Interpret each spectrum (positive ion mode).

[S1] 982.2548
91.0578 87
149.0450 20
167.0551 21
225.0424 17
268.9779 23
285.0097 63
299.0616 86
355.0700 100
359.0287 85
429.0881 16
Reads as siloxane background ion. (p = 0.95). Observed at 12.4 min.

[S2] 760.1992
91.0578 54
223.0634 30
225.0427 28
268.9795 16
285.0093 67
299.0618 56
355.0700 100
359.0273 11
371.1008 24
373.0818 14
Reads as siloxane background ion. (p = 0.95). Observed at 12.4 min.

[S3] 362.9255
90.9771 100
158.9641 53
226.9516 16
Probably not a sample metabolite as such: salt cluster ion, C5H5O10Na6+. (p = 0.94). Observed at 12.4 min.

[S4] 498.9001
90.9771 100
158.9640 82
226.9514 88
Probably not a sample metabolite as such: salt cluster ion, C7H3O10F6Na6+. (p = 0.96). Observed at 12.4 min.

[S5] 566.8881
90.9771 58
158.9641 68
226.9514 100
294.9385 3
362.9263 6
Reads as inorganic or metal-containing ion. (p = 0.80). Observed at 12.4 min.

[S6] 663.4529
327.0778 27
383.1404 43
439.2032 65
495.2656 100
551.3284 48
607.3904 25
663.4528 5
Ranked ion formulas (unconfirmed): C42H64O4P+ (score 0.45, explains 93%). Mass differences fit C4H8 to 607.3904. Observed at 12.4 min.

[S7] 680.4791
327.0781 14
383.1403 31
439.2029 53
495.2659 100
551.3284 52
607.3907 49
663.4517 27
[M+NH4]+ of C42H63O4P, probably Tris(2,4-di-tert-butylphenyl)phosphate, CC(C)(C)c1ccc(OP(=O)(Oc2ccc(C(C)(C)C)cc2C(C)(C)C)Oc2ccc(C(C)(C)C)cc2C(C)(C)C)c(C(C)(C)C)c1. Class: Organic phosphoric acids and derivatives. (p = 0.84). Observed at 12.4 min.
Candidates for C42H63O4P [M+NH4]+, with the chance of each: 84% Tris(2,4-di-tert-butylphenyl)phosphate, CC(C)(C)c1ccc(OP(=O)(Oc2ccc(C(C)(C)C)cc2C(C)(C)C)Oc2ccc(C(C)(C)C)cc2C(C)(C)C)c(C(C)(C)C)c1; 16% something else
Peak formulas, by exact mass: m/z 327.0781 C18H16O4P+; m/z 383.1403 C22H24O4P+; m/z 439.2029 C26H32O4P+; m/z 495.2659 C30H40O4P+ (C12H27N lost); m/z 551.3284 C34H48O4P+ (C8H19N lost); m/z 607.3907 C38H56O4P+ (C4H11N lost)

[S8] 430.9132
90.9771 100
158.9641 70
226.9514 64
Probably not a sample metabolite as such: salt cluster ion, C6H6O12Na7+. (p = 0.84). Observed at 12.4 min.

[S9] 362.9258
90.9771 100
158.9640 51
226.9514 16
Probably not a sample metabolite as such: salt cluster ion, C5H5O10Na6+. (p = 0.94). Observed at 12.5 min.

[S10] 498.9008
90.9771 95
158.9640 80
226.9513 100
Probably not a sample metabolite as such: salt cluster ion, C7H3O10F6Na6+. (p = 0.96). Observed at 12.5 min.

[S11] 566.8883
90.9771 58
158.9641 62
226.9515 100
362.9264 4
Reads as inorganic or metal-containing ion. (p = 0.80). Observed at 12.5 min.

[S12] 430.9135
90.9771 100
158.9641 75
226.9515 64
Probably not a sample metabolite as such: salt cluster ion, C6H6O12Na7+. (p = 0.84). Observed at 12.5 min.

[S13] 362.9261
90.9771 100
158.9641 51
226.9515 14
Probably not a sample metabolite as such: salt cluster ion, C5H5O10Na6+. (p = 0.94). Observed at 12.6 min.

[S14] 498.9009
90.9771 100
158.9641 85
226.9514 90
Probably not a sample metabolite as such: salt cluster ion, C7H3O10F6Na6+. (p = 0.96). Observed at 12.6 min.

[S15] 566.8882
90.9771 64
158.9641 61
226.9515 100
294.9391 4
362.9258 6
Reads as inorganic or metal-containing ion. (p = 0.80). Observed at 12.6 min.

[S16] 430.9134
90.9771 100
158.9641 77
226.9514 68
Probably not a sample metabolite as such: salt cluster ion, C6H6O12Na7+. (p = 0.84). Observed at 12.6 min.

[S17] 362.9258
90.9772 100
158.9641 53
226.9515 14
Probably not a sample metabolite as such: salt cluster ion, C5H5O10Na6+. (p = 0.94). Observed at 12.6 min.

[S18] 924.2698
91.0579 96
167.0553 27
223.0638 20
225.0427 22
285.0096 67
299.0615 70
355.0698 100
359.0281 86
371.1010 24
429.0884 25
Reads as siloxane background ion. (p = 0.95). Observed at 12.7 min.

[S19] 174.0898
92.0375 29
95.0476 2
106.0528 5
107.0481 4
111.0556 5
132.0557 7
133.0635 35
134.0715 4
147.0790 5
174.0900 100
Mass differences fit HCN to 147.0790. Observed at 12.7 min.

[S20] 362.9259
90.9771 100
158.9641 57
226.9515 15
Probably not a sample metabolite as such: salt cluster ion, C5H5O10Na6+. (p = 0.94). Observed at 12.7 min.

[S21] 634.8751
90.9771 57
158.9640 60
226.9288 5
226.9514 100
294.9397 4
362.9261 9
Reads as inorganic or metal-containing ion. (p = 0.80). Observed at 12.7 min.

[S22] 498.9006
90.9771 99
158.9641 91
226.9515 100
Probably not a sample metabolite as such: salt cluster ion, C7H3O10F6Na6+. (p = 0.96). Observed at 12.7 min.

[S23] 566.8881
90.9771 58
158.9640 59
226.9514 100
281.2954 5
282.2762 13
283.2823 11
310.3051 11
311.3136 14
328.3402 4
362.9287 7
Probably not a sample metabolite as such: salt cluster ion, C8O8F12Na5+. (p = 0.82). Observed at 12.8 min.

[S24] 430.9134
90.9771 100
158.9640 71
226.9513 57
Probably not a sample metabolite as such: salt cluster ion, C6H6O12Na7+. (p = 0.84). Observed at 12.8 min.

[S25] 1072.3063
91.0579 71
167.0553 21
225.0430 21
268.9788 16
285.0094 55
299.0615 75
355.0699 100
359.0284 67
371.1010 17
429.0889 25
Reads as siloxane background ion. (p = 0.95). Observed at 12.8 min.

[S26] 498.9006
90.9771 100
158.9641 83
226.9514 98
Probably not a sample metabolite as such: salt cluster ion, C7H3O10F6Na6+. (p = 0.96). Observed at 12.8 min.

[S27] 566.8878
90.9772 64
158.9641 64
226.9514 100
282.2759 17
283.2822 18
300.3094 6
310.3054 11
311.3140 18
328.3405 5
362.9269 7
Probably not a sample metabolite as such: salt cluster ion, C8O8F12Na5+. (p = 0.82). Observed at 12.8 min.

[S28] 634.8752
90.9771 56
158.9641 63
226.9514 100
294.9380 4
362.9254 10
Reads as inorganic or metal-containing ion. (p = 0.80). Observed at 12.9 min.

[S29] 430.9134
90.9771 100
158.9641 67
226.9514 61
Probably not a sample metabolite as such: salt cluster ion, C6H6O12Na7+. (p = 0.84). Observed at 12.9 min.

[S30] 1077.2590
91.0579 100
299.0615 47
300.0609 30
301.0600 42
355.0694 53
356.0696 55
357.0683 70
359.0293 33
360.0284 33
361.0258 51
Unassigned. Observed at 12.9 min.

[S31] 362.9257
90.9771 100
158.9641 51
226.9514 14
Probably not a sample metabolite as such: salt cluster ion, C5H5O10Na6+. (p = 0.94). Observed at 12.9 min.

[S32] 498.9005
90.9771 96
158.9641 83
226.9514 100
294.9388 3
Probably not a sample metabolite as such: salt cluster ion, C7H3O10F6Na6+. (p = 0.96). Observed at 12.9 min.

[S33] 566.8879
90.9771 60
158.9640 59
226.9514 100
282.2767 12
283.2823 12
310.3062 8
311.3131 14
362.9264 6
Probably not a sample metabolite as such: salt cluster ion, C8O8F12Na5+. (p = 0.82). Observed at 12.9 min.

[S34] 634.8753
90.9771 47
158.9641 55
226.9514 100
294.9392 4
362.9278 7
Reads as inorganic or metal-containing ion. (p = 0.80). Observed at 13.0 min.

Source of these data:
Instrument: Q Exactive
Study design: Dissolved organic matter was collected from seawater at reef and nearshore sites around Aruba to profile its chemistry by untargeted mass spectrometry. Reef and nearshore site types are compared, with extraction and analysis blanks included.
Sample metadata: run type: blank; method: C18 reverse phase, Q Exactive
Title: DOM samples from Aruba 2019
